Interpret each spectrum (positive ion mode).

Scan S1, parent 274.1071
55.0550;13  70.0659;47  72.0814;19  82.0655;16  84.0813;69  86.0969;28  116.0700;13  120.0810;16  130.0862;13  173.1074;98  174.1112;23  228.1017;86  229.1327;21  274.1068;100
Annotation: Best ion formula, uncertain: C15H16NO4+. Estimated probability 0.59. tR 158 s.
Assigned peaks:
- 274.1068 C15H16NO4+ (precursor)
- 228.1017 C14H14NO2+ (loss of CH2O2)
- 120.0810 C8H10N+
- 116.0700 C5H10NO2+
- 84.0813 C5H10N+
- 82.0655 C5H8N+
- 72.0814 C4H10N+
- 70.0659 C4H8N+
- 55.0550 C4H7+

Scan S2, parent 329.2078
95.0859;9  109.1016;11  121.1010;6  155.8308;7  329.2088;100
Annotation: Best ion formula, uncertain: C19H30NaO3+. This ion alone may not settle the call. Estimated probability 0.76. tR 429 s.
Assigned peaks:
- 329.2088 C19H30NaO3+ (precursor)
- 121.1010 C9H13+
- 109.1016 C8H13+
- 95.0859 C7H11+

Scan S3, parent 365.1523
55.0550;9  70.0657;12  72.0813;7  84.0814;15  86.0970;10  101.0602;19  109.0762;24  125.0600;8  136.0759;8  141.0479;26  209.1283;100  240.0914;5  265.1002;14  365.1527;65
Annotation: Small ions: 136.0759 C8H10NO+, 125.0600 C7H9O2+, 109.0762 C6H9N2+, 101.0602 C5H9O2+, 86.0970 C5H12N+, 84.0814 C5H10N+, 72.0813 C4H10N+, 70.0657 C4H8N+, 55.0550 C4H7+. Formula candidates: C18H25N2O4S+ (91% of fragment height). tR 144 s.

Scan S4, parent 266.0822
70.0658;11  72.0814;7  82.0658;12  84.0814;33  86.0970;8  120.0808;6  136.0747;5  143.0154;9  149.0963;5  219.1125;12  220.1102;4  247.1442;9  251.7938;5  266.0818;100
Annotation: Small ions: 86.0970 C5H12N+, 84.0814 C5H10N+, 82.0658 C5H8N+, 72.0814 C4H10N+, 70.0658 C4H8N+. Commonly read as 86.0970 (leucine or isoleucine immonium), 84.0814 (lysine or pipecolate immonium), 70.0658 (proline immonium), though other structures fit. tR 147 s.

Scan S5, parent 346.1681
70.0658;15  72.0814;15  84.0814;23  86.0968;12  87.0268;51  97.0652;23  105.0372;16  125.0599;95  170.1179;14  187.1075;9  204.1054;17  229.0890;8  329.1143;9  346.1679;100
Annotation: Small ions: 170.1179 C9H16NO2+, 125.0599 C7H9O2+, 97.0652 C6H9O+, 86.0968 C5H12N+, 84.0814 C5H10N+, 72.0814 C4H10N+, 70.0658 C4H8N+. Commonly read as 84.0814 (lysine or pipecolate immonium), 70.0658 (proline immonium), though other structures fit. Formula candidates: C16H28NO5S+ (83% of fragment height). tR 135 s.

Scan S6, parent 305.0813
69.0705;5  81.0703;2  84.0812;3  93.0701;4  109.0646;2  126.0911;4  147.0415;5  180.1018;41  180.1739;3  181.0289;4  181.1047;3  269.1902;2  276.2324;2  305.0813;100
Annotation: Best ion formula, uncertain: C14H18NaO4S+. This ion alone may not settle the call. tR 227 s.

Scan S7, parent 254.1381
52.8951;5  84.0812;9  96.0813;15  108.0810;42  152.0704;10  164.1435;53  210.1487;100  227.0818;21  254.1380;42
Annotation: Best ion formula, uncertain: C13H20NO4+. This ion alone may not settle the call. Estimated probability 0.55. tR 258 s.
Assigned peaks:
- 254.1380 C13H20NO4+ (precursor)
- 210.1487 C12H20NO2+ (loss of CO2)
- 164.1435 C11H18N+ (loss of C2H2O4)
- 152.0704 C8H10NO2+
- 108.0810 C7H10N+
- 96.0813 C6H10N+
- 84.0812 C5H10N+

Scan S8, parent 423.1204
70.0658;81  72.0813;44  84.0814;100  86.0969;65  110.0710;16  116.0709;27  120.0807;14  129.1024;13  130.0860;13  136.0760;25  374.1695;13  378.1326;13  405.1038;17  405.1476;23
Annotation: Small ions: 136.0760 C8H10NO+, 129.1024 C6H13N2O+, 120.0807 C8H10N+, 116.0709 C5H10NO2+, 110.0710 C5H8N3+, 86.0969 C5H12N+, 84.0814 C5H10N+, 72.0813 C4H10N+, 70.0658 C4H8N+. Commonly read as 136.0760 (tyrosine immonium), 110.0710 (histidine immonium), 86.0969 (leucine or isoleucine immonium), though other structures fit. tR 151 s.

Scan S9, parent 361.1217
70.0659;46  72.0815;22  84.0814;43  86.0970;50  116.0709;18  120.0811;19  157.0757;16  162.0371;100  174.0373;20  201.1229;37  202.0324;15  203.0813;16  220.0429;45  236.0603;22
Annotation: Formula candidates: C18H21N2O4S+ (89% of fragment height). If right, neutral C18H20N2O4S, [M+H]+. Under C18H21N2O4S+: fragment formulas: 220.0429 C11H10NO2S+, 203.0813 C11H11N2O2+, 202.0324 C11H8NOS+, 174.0373 C10H8NS+, 162.0371 C9H8NS+, 157.0757 C10H9N2+, 120.0811 C8H10N+, 116.0709 C5H10NO2+, 86.0970 C5H12N+, 84.0814 C5H10N+, 72.0815 C4H10N+, 70.0659 C4H8N+. tR 167 s.

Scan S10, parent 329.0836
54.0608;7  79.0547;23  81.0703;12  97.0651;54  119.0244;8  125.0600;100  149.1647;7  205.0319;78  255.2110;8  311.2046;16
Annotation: Formula candidates: C12H18NaO9+ (70% of fragment height); C18H17O4S+ (70% of fragment height). If right, neutral C12H18O9, [M+Na]+. Under C12H18NaO9+: assigned ions: 205.0319 C5H10NaO7+, 125.0600 C7H9O2+, 97.0651 C6H9O+, 81.0703 C6H9+, 79.0547 C6H7+. tR 319 s.

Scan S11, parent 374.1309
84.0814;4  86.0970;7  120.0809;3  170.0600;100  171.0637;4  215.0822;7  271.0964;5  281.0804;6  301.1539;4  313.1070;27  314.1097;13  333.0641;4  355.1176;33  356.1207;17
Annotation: Best ion formula, uncertain: C19H18F2N3O3+. Estimated probability 0.56. tR 215 s.
Assigned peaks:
- 356.1207 C19H16F2N3O2+ (loss of H2O)
- 170.0600 C11H8NO+
- 86.0970 C5H12N+

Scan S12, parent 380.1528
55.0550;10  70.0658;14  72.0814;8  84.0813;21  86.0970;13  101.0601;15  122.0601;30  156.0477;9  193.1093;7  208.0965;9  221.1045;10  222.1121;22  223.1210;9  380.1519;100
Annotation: Formula candidates: C19H26NO5S+ (97% of fragment height). If right, neutral C19H25NO5S, [M+H]+. Under C19H26NO5S+: assigned ions: 222.1121 C12H16NO3+, 208.0965 C11H14NO3+, 156.0477 C7H10NOS+, 122.0601 C7H8NO+, 101.0601 C5H9O2+, 86.0970 C5H12N+, 84.0813 C5H10N+, 72.0814 C4H10N+, 70.0658 C4H8N+, 55.0550 C4H7+. tR 142 s.

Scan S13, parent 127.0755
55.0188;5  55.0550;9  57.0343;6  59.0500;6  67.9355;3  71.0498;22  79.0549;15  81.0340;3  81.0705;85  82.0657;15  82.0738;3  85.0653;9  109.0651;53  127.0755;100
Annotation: C7H11O2+; most likely C7H10O2 as [M+H]+. No structure assigned. Estimated probability 0.87. tR 148 s.
Possible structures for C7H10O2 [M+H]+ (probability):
- 2-methylhex-2-enedial, CC(C=O)=CCCC=O (11%)
- something else (89%)
Assigned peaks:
- 127.0755 C7H11O2+ (precursor)
- 109.0651 C7H9O+ (loss of H2O)
- 85.0653 C5H9O+ (loss of C2H2O)
- 81.0705 C6H9+ (loss of CH2O2)
- 79.0549 C6H7+ (loss of CH4O2)
- 71.0498 C4H7O+ (loss of C3H4O)
- 59.0500 C3H7O+ (loss of C4H4O)
- 57.0343 C3H5O+ (loss of C4H6O)
- 55.0550 C4H7+ (loss of C3H4O2)
- 55.0188 C3H3O+ (loss of C4H8O)

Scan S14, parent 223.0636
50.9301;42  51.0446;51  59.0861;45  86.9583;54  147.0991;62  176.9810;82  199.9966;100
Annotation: Best ion formula, uncertain: C9H19S3+. Much of the strong signal is not assigned to this ion. tR 353 s.

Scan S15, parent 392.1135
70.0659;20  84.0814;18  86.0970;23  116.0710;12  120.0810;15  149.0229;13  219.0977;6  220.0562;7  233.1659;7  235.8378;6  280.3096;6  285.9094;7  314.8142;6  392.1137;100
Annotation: Small ions: 120.0810 C8H10N+, 116.0710 C5H10NO2+, 86.0970 C5H12N+, 84.0814 C5H10N+, 70.0659 C4H8N+. Commonly read as 120.0810 (phenylalanine immonium), 86.0970 (leucine or isoleucine immonium), 84.0814 (lysine or pipecolate immonium), though other structures fit. tR 211 s.

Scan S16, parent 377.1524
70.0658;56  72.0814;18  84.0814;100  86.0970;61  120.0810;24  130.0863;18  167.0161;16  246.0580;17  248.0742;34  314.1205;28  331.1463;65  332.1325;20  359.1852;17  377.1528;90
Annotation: Losses from the precursor: CH3NO to 332.1325. Small ions: 120.0810 C8H10N+, 86.0970 C5H12N+, 84.0814 C5H10N+, 72.0814 C4H10N+, 70.0658 C4H8N+. Commonly read as 120.0810 (phenylalanine immonium), 86.0970 (leucine or isoleucine immonium), 84.0814 (lysine or pipecolate immonium), though other structures fit. tR 184 s.

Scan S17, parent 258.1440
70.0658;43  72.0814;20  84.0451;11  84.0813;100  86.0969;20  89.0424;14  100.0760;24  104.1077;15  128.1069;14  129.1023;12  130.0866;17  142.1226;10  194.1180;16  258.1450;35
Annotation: Best ion formula, uncertain: C11H20N3O4+. This ion alone may not settle the call. Estimated probability 0.53. tR 30 s.
Assigned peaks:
- 258.1450 C11H20N3O4+ (precursor)
- 142.1226 C8H16NO+
- 130.0866 C6H12NO2+
- 129.1023 C6H13N2O+
- 128.1069 C7H14NO+
- 104.1077 C5H14NO+
- 100.0760 C5H10NO+
- 86.0969 C5H12N+
- 84.0813 C5H10N+
- 84.0451 C4H6NO+
- 72.0814 C4H10N+
- 70.0658 C4H8N+

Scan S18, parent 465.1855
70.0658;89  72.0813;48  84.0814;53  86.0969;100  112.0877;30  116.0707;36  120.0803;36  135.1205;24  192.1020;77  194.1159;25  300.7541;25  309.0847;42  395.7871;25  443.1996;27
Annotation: Small ions: 120.0803 C8H10N+, 116.0707 C5H10NO2+, 86.0969 C5H12N+, 84.0814 C5H10N+, 72.0813 C4H10N+, 70.0658 C4H8N+. Commonly read as 120.0803 (phenylalanine immonium), 86.0969 (leucine or isoleucine immonium), 84.0814 (lysine or pipecolate immonium), though other structures fit. tR 214 s.

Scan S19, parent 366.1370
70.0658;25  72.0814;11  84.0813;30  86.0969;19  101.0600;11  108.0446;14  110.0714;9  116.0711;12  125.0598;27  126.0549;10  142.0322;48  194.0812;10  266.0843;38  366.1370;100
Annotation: Formula candidates: C18H24NO5S+ (93% of fragment height). Under C18H24NO5S+: peaks explained: 266.0843 C13H16NO3S+, 194.0812 C10H12NO3+, 142.0322 C6H8NOS+, 126.0549 C6H8NO2+, 125.0598 C7H9O2+, 116.0711 C5H10NO2+, 108.0446 C6H6NO+, 101.0600 C5H9O2+, 86.0969 C5H12N+, 84.0813 C5H10N+, 72.0814 C4H10N+, 70.0658 C4H8N+. tR 154 s.

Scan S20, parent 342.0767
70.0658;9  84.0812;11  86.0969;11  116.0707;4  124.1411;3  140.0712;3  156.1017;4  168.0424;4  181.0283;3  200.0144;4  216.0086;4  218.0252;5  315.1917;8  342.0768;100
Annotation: Best ion formula, uncertain: C15H18Cl2N3O2+. Estimated probability 0.56. tR 204 s.
Assigned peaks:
- 342.0768 C15H18Cl2N3O2+ (precursor)
- 218.0252 C8H10Cl2N3+
- 216.0086 C8H8Cl2N3+
- 156.1017 C8H14NO2+
- 140.0712 C7H10NO2+
- 116.0707 C5H10NO2+
- 86.0969 C5H12N+
- 84.0812 C5H10N+
- 70.0658 C4H8N+

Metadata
Species: Rattus norvegicus
Instrument: Q Exactive
Sample metadata: latitude and longitude as deposited: 42.06 N, 87.67 W; time: time point 1; strain: Sprague Dawley; treatment: prebiotic diet (GOS and polydextrose); extract: methanol-water methanol-water (1:1); material: feces; method: C18 reverse phase, positive mode, Q Exactive
Data set: ONR Primary - Stool and Plasma
Keywords: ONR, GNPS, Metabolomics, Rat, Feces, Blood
